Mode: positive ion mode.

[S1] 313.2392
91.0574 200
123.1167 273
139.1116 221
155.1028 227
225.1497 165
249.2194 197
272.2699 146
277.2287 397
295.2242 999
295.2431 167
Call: Best ion formula, uncertain: C18H33O4+. Retention 20.2 min.

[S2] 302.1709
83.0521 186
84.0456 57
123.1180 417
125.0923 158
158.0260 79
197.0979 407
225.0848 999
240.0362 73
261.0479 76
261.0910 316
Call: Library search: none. No formula scored well. By mass alone: 123.1180 C9H15+, 84.0456 C4H6NO+. Retention 20.0 min.

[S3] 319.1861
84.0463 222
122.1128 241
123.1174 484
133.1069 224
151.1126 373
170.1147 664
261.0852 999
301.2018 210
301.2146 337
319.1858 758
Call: The ion is C14H27N2O6+. This ion alone may not settle the call. Retention 20.0 min.

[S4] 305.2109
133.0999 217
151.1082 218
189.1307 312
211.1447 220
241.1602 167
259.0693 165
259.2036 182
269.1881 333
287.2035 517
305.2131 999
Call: The ion is C19H29O3+. Retention 19.8 min.

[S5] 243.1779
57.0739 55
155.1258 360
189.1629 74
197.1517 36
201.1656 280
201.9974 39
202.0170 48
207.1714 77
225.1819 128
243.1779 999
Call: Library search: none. No formula scored well. Retention 19.9 min.

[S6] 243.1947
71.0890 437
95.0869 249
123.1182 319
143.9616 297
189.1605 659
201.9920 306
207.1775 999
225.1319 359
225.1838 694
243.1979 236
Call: Best ion formula, uncertain: C14H27O3+. This scan alone may not settle the call. Retention 20.3 min.

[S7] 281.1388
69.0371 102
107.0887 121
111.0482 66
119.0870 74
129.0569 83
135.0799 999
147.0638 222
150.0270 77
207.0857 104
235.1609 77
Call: The ion is C15H21O5+. This scan alone may not settle the call. Estimated probability 0.94. Retention 19.9 min.
Peaks:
119.0870 C9H11+
135.0799 C9H11O+

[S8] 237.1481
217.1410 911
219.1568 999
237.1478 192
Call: The ion is C12H22NaO3+. This ion alone may not settle the call. Some main peaks are unassigned, so the spectrum may be mixed. Retention 20.1 min.

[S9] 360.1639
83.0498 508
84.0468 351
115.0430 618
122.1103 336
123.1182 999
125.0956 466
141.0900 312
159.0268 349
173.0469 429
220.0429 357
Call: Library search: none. Tentative formulas, best first: C20H26NO3S+, score 0.29. By mass alone: 123.1182 C9H15+. Retention 20.3 min.

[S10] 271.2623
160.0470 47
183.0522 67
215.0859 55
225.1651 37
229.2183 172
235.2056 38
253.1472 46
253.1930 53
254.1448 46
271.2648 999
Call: Best ion formula, uncertain: C17H35O2+. Retention 20.3 min.

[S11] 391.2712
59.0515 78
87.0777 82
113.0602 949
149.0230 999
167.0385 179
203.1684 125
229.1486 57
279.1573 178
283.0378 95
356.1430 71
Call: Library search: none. Tentative formulas, best first: C21H35N4O3+, score 0.13. Retention 19.9 min.

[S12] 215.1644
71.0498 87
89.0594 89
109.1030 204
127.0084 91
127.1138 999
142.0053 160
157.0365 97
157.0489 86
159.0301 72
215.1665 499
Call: Best ion formula, uncertain: C12H23O3+. This scan alone may not settle the call. Some main peaks are unassigned, so the spectrum may be mixed. Retention 20.1 min.

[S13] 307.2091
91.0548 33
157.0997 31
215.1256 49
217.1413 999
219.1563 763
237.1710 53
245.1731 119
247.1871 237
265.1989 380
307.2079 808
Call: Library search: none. No formula scored well. Losses from the precursor: C2H2O to 265.1989, C2H4O2 to 247.1871. Retention 20.3 min.

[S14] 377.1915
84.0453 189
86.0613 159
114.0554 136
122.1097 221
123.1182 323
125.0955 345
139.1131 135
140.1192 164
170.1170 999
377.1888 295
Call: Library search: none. Tentative formulas, best first: C16H29N2O8+, score 0.16. By mass alone: 123.1182 C9H15+, 114.0554 C5H8NO2+, 86.0613 C4H8NO+, 84.0453 C4H6NO+. Retention 20.2 min.

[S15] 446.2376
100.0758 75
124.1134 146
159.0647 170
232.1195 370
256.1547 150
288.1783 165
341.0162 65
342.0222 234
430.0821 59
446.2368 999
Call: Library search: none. No formula scored well. By mass alone: 124.1134 C8H14N+. Retention 20.1 min.

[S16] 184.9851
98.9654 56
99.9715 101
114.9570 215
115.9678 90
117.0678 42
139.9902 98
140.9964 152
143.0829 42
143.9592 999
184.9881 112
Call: Reads as inorganic or metal-containing ion. Estimated probability 0.80. Retention 20.2 min.

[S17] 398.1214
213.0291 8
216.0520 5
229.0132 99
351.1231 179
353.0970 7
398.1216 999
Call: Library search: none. Tentative formulas, best first: C19H21NNaO7+, score 0.36. Retention 20.2 min.

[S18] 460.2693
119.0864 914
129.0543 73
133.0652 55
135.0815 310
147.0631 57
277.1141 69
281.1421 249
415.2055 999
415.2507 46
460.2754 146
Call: Best ion formula, uncertain: C26H38NO6+. Estimated probability 0.59. Retention 19.9 min.
Peaks:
119.0864 C9H11+
129.0543 C6H9O3+
133.0652 C9H9O+
135.0815 C9H11O+
415.2507 C25H35O5+ loss of CH3NO
460.2754 precursor

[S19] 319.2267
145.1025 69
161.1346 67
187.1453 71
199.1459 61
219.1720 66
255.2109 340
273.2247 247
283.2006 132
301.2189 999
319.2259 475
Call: C20H31O3+; most likely C20H30O3 as [M+H]+. No structure assigned. Estimated probability 0.81. Retention 20.2 min.
Peaks:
145.1025 C11H13+
255.2109 C19H27+ loss of CH2O2 + H2O
301.2189 C20H29O2+ loss of H2O
319.2259 precursor

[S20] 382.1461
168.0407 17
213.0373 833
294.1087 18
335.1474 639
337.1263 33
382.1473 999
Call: Best ion formula, uncertain: C16H25NNaO8+. Estimated probability 0.64. Retention 20.3 min.
Peaks:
213.0373 C7H10NaO6+
382.1473 precursor

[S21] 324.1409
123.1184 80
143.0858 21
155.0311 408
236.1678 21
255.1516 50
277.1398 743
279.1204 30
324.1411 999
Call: C14H23NNaO6+; most likely C14H23NO6 as [M+Na]+. No structure assigned. Retention 20.0 min.

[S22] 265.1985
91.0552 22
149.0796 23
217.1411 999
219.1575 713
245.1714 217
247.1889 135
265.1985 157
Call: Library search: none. No formula scored well. Losses from the precursor: H2O to 247.1889, C2H6O to 219.1575. Retention 20.3 min.

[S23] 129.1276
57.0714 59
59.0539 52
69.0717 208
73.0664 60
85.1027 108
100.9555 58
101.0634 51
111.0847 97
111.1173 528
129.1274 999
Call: Best ion formula, uncertain: C8H17O+. Estimated probability 0.88. Retention 20.3 min.
Peaks:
57.0714 C4H9+ loss of C4H8O
73.0664 C4H9O+ loss of C4H8
85.1027 C6H13+ loss of C2H4O
111.1173 C8H15+ loss of H2O
129.1274 precursor

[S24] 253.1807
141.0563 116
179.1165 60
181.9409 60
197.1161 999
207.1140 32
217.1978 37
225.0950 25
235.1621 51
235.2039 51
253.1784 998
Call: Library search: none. Tentative formulas, best first: C15H25O3+, score 0.61. If right, neutral C15H24O3, [M+H]+. If C15H25O3+: fragment formulas: 197.1161 C11H17O3+, 141.0563 C7H9O3+. Retention 19.9 min.

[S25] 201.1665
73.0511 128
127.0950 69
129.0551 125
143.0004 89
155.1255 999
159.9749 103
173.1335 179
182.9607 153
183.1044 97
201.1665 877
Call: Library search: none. No formula scored well. Losses from the precursor: C2H6O to 155.1255. By mass alone: 173.1335 C13H17+. Retention 19.8 min.

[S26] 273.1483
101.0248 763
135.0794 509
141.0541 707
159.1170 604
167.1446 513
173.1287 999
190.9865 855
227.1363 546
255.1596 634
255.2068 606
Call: Best ion formula, uncertain: C17H21O3+. This scan alone may not settle the call. Retention 20.2 min.

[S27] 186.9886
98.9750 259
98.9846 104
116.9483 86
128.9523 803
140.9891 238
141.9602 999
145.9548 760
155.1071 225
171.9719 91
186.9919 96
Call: Reads as inorganic or metal-containing ion. Estimated probability 0.80. Retention 20.3 min.

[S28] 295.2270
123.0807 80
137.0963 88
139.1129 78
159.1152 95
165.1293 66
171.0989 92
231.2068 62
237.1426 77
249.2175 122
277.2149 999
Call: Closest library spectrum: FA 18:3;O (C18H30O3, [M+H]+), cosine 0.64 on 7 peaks; too weak to name it. Tentative formulas, best first: C18H31O3+, score 0.94. If right, neutral C18H30O3, [M+H]+. If C18H31O3+: assigned ions: 277.2149 C18H29O2+, 165.1293 C11H17O+, 139.1129 C9H15O+, 137.0963 C9H13O+, 123.0807 C8H11O+. Losses from the precursor: H2O to 277.2149. Retention 20.2 min.

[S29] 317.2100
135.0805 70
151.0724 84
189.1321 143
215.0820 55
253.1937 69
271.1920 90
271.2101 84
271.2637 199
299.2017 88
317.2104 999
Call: Best ion formula, uncertain: C20H29O3+. This scan alone may not settle the call. Retention 19.9 min.

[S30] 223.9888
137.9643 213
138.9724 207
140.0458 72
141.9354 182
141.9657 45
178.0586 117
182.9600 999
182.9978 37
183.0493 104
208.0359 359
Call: Reads as inorganic or metal-containing ion. Estimated probability 0.80. Retention 20.3 min.

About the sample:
Instrument: TripleTOF 5600
Run details: run type: medium control; treatment: 5.13 M NaCl; method: TripleTOF 5600+ positive, Phenyl-Hexyl nanoLC; material: culture medium
Dataset: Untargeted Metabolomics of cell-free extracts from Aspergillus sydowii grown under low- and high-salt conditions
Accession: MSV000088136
